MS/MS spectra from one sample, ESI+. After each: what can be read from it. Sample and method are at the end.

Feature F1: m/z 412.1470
strong (>30%): 136.0615 [C5H6N5+] 175.0603
medium (5-30%): 85.0280 [C4H5O2+] 137.0619 157.0500 127.0386 [C6H7O3+] 97.0279 [C5H5O2+]
weak (<5%): 103.0389 [C4H7O3+] 115.0390 [C5H7O3+] 254.1031 259.0822 158.0540 277.0928 412.1466 [C16H22N5O8+ (precursor)]
Assignment: Best ion formula, uncertain: C16H22N5O8+. (p = 0.59). Observed at 0.7 min.

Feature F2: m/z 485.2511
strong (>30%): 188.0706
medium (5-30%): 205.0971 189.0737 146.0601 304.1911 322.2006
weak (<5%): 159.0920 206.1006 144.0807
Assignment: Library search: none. No formula scored well. Observed at 0.9 min.

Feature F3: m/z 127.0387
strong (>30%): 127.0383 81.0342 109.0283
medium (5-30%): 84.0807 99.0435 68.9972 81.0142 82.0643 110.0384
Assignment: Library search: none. No formula scored well. Precursor loses H2O to 109.0283, CO to 99.0435, CH2O2 to 81.0342. By mass alone: 109.0283 C6H5O2+. Observed at 0.3 min.

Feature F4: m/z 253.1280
strong (>30%): 139.0387 [C7H7O3+ (C3H14O4 lost)] 85.0287 [C4H5O2+ (C6H16O5 lost)]
medium (5-30%): 97.0281 [C5H5O2+ (C5H16O5 lost)] 127.0386 [C6H7O3+ (C4H14O4 lost)] 140.0436 145.0490 116.0706 109.0273 [C6H5O2+ (C4H16O5 lost)] 99.0435 [C5H7O2+ (C5H14O5 lost)] 115.0378 195.1148
weak (<5%): 131.9760 178.0824 145.9898 69.0347 141.0407 153.0460 73.0643 120.0811
Assignment: Ion C10H21O7+, likely [M+H]+ of C10H20O7; structure open. A better scan would help confirm this. (p = 0.82). Observed at 0.4 min.

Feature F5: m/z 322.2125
strong (>30%): 177.0552 [C10H9O3+ (C7H19N3 lost)] 145.0291 [C9H5O2+ (C8H23N3O lost)]
medium (5-30%): 322.2138 [C17H28N3O3+ (precursor)] 178.0585 127.1094 149.0596 [C9H9O2+ (C8H19N3O lost)] 234.1124 [C13H16NO3+ (C4H12N2 lost)] 109.1007 [C8H13+] 117.0336 [C8H5O+] 248.1286 [C14H18NO3+ (C3H10N2 lost)]
weak (<5%): 145.1211 146.0302 85.0298 303.1300 157.0813 179.0643 182.0694 143.0723 144.0832
Assignment: [M+H]+ of C17H27N3O3; best candidate, uncertain: COc1cc(C=CC(=O)NCCCCNCCCN)ccc1O. (p = 0.56). Observed at 0.9 min.
Structure candidates for C17H27N3O3 [M+H]+, most likely first: COc1cc(C=CC(=O)NCCCCNCCCN)ccc1O 0.56; COc1cc(C=CC(=O)NCCCNCCCCN)ccc1O (in silico) 0.05; something else 0.39

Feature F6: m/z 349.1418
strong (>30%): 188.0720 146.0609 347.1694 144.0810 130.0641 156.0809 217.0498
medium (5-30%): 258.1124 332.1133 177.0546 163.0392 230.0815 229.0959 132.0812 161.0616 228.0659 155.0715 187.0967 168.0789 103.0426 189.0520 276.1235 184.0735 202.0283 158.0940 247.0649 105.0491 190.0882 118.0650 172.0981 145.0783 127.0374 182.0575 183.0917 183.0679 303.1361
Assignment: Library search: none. No formula scored well. Precursor loses C8H13NO5 to 146.0609. By mass alone: 156.0809 C11H10N+, 144.0810 C10H10N+, 132.0812 C9H10N+, 118.0650 C8H8N+. Observed at 0.8 min.

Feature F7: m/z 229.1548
strong (>30%): 142.0863 [C7H12NO2+ (C4H9NO lost)] 229.1546 [C11H21N2O3+ (precursor)] 154.0494
medium (5-30%): 138.0547 110.0601 [C6H8NO+ (C5H13NO2 lost)] 180.0653 70.0653 [C4H8N+ (C7H13NO3 lost)] 138.0906 [C8H12NO+ (C3H9NO2 lost)] 164.0708 126.0544 [C6H8NO2+ (C5H13NO lost)] 80.0495 [C5H6N+ (C6H15NO3 lost)] 136.0748 [C8H10NO+ (C3H11NO2 lost)] 114.0556 [C5H8NO2+ (C6H13NO lost)] 210.0778 143.0892 124.0763 [C7H10NO+ (C4H11NO2 lost)] 155.0538 167.0716
weak (<5%): 192.0663 96.0807 [C6H10N+ (C5H11NO3 lost)] 114.0907 108.0447 139.0591 108.0797 84.0811 181.0698 170.0835 166.0854 116.0713 152.0679 82.0644 123.0442
Assignment: [M]+ of C11H21N2O3; best candidate, uncertain: Tmap, CC(C(=O)N1CCCC1C(=O)[O-])[N+](C)(C)C. A better scan would help confirm this. (p = 0.63). Observed at 0.3 min.
Structure candidates for C11H20N2O3 [M]+, most likely first: Tmap, CC(C(=O)N1CCCC1C(=O)[O-])[N+](C)(C)C 0.63; something else 0.37

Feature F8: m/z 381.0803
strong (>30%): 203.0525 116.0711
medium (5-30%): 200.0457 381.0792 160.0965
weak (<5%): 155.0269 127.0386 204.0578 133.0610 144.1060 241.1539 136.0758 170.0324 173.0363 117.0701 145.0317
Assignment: Reads as inorganic or metal-containing ion. A better scan would help confirm this. (p = 0.78). Observed at 0.3 min.

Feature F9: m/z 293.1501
strong (>30%): 164.0705 [C9H10NO2+ (C6H11NO2 lost)] 137.0599 [C8H9O2+ (C7H12N2O2 lost)] 276.1261 222.0761 [C11H12NO4+ (C4H9N lost)]
medium (5-30%): 177.0537 [C10H9O3+ (C5H12N2O lost)] 206.0810 [C11H12NO3+ (C4H9NO lost)] 152.0722 163.0738 192.0628 248.1270 [C14H18NO3+ (CH3NO lost)] 127.0399 151.0752 [C9H11O2+ (C6H10N2O2 lost)] 149.0591 [C9H9O2+ (C6H12N2O2 lost)] 165.0753 205.0497 [C11H9O4+ (C4H12N2 lost)] 109.0286 [C6H5O2+ (C9H16N2O2 lost)] 194.0793 132.0420 293.1489 [C15H21N2O4+ (precursor)] 206.1157 189.0565
weak (<5%): 178.0583 105.0324 [C7H5O+ (C8H16N2O3 lost)] 180.0658 [C9H10NO3+ (C6H11NO lost)] 277.1243 223.0804 195.0853
Assignment: Best ion formula, uncertain: C15H21N2O4+. (p = 0.78). Observed at 1.3 min.

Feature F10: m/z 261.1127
strong (>30%): 131.0490 [C9H7O+ (C6H10O3 lost)] 189.0551 [C11H9O3+ (C4H8O lost)]
medium (5-30%): 159.0457 103.0543 [C8H7+ (C7H10O4 lost)] 132.0517 190.0592 161.0616
weak (<5%): 201.0571 133.0652 187.0385 177.0585 203.0703 173.0621
Assignment: [M+H]+ of C15H16O4; a weak lead is Isomeranzin, COc1ccc2ccc(=O)oc2c1CC(=O)C(C)C or something close to it. (p = 0.56). Observed at 0.0 min.
Structure candidates, most likely first: Meranzin, COc1ccc2ccc(=O)oc2c1CC(O)C(C)(C)O as [M+H-H2O]+ 0.13; Isomeranzin, COc1ccc2ccc(=O)oc2c1CC(=O)C(C)C as [M+H]+ 0.09; Meranzin, COc1ccc2ccc(=O)oc2c1CC1OC1(C)C as [M+H]+ 0.08; something else 0.70

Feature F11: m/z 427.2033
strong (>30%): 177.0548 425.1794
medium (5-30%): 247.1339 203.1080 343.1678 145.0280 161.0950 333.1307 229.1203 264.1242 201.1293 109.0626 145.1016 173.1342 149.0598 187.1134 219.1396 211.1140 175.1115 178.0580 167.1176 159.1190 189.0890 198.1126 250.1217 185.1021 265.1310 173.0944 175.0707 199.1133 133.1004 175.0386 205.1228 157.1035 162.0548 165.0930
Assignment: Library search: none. No formula scored well. By mass alone: 167.1176 C9H15N2O+, 145.1016 C11H13+. Observed at 1.3 min.

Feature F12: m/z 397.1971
strong (>30%): 260.1271 [C15H18NO3+ (C4H11NO4 lost)] 272.1292 289.1533 [C16H21N2O3+ (C3H8O4 lost)] 218.0817 [C12H12NO3+ (C7H17NO4 lost)] 361.1749 [C19H25N2O5+ (2 H2O lost)] 307.1666 230.0796 290.1412 177.0568 [C13H7N+•]
medium (5-30%): 220.0980 273.0752 271.1429 [C16H19N2O2+ (C3H10O5 lost)] 290.1051 379.1863 [C19H27N2O6+ (H2O lost)] 175.0755 [C11H11O2+] 219.0638 72.0814 [C4H10N+] 291.1416 261.1318 277.1557 120.0799 [C8H10N+] 149.0558 [C4H9N2O4+] 229.0835 166.0858 [C9H12NO2+] 326.1416 214.0863 [C13H12NO2+ (C6H17NO5 lost)] 273.1334 344.1504 296.1325 245.1014 [C11H17O6+ (C8H12N2O lost)] 170.0636 145.0497 [C6H9O4+] 245.0802 242.0836 98.0602 [C5H8NO+] 249.0783
Assignment: Best ion formula, uncertain: C19H29N2O7+. (p = 0.69). Observed at 0.6 min.

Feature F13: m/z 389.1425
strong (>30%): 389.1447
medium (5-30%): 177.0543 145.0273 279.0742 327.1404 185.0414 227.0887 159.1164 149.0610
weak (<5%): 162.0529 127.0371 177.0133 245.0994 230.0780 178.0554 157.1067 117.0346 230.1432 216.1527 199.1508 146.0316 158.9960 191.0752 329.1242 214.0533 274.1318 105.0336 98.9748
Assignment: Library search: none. No formula scored well. Precursor loses C6H10O5 to 227.0887. By mass alone: 159.1164 C12H15+. Observed at 1.2 min.

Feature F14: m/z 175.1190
strong (>30%): 70.0656 [C4H8N+ (C2H7N3O2 lost)]
medium (5-30%): 130.0966 [C5H12N3O+ (CH3NO lost)] 116.0699 [C5H10NO2+ (piece *CCCC(N)C(=O)O)] 175.1189 [C6H15N4O2+ (precursor)] 158.0939
weak (<5%): 60.0580 71.0692 112.0866 73.0641 71.0498
Assignment: [M+H]+ of C6H14N4O2, probably Arginine, NC(N)=NCCCC(N)C(=O)O. Likely class: Carboxylic acids and derivatives. (p = 0.85). Observed at 0.2 min.
Structure candidates for C6H14N4O2 [M+H]+, most likely first: Arginine, NC(N)=NCCCC(N)C(=O)O 0.85; something else 0.15

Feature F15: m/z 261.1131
strong (>30%): 131.0492 [C9H7O+ (C6H10O3 lost)] 189.0550 [C11H9O3+ (C4H8O lost)]
medium (5-30%): 132.0533 159.0406 103.0537 [C8H7+ (C7H10O4 lost)] 190.0585 161.0603 [C10H9O2+ (C5H8O2 lost)]
weak (<5%): 213.0548 [C13H9O3+ (C2H8O lost)] 201.0552 197.0605 187.0393 115.0553 144.0803 173.0469 177.0550 117.0726 243.1004 116.9880 217.0883 189.0081
Assignment: [M+H]+ of C15H16O4; a weak lead is Isomeranzin, COc1ccc2ccc(=O)oc2c1CC(=O)C(C)C or something close to it. (p = 0.56). Observed at 0.6 min.
Structure candidates, most likely first: Meranzin, COc1ccc2ccc(=O)oc2c1CC(O)C(C)(C)O as [M+H-H2O]+ 0.13; Isomeranzin, COc1ccc2ccc(=O)oc2c1CC(=O)C(C)C as [M+H]+ 0.09; Meranzin, COc1ccc2ccc(=O)oc2c1CC1OC1(C)C as [M+H]+ 0.08; something else 0.70

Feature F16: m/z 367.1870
strong (>30%): 160.0762 [C10H10NO+]
medium (5-30%): 116.0702 [C5H10NO2+] 322.1273 [C16H20NO6+ (C2H7N lost)] 161.0810 367.1883 [C18H27N2O6+ (precursor)] 203.0539 [C8H11O6+ (C10H16N2 lost)]
weak (<5%): 132.0833 188.0681 323.1306 227.0679 185.0447 164.1111 186.1510 104.0695 109.0251 115.0424 309.0871 138.0544 205.1401 127.0415 97.0271 153.0433 202.0865
Assignment: [M+H]+ of C18H26N2O6; a weak lead is CN(C)CCc1c[nH]c2ccc(OC3OC(CO)C(O)C(O)C3O)cc12 or something close to it. (p = 0.50). Observed at 0.4 min.
Structure candidates for C18H26N2O6 [M+H]+, most likely first: CN(C)CCc1c[nH]c2ccc(OC3OC(CO)C(O)C(O)C3O)cc12 0.50; CN(C)CCc1c[nH]c2cc(OC3OC(CO)C(O)C(O)C3O)ccc12 0.18; something else 0.32

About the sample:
Source given for the study: food metagenome
Mass spectrometer: maXis
Preparation in this study: Standard ethanol extraction; C18 reversed-phase UHPLC; Bruker maXis Impact QTOF, positive polarity data-dependent LC-MS/MS.
Extract: ethanol
Method: dilution 1x
Dataset: GFOP - Food - Plate16 fruit/veg
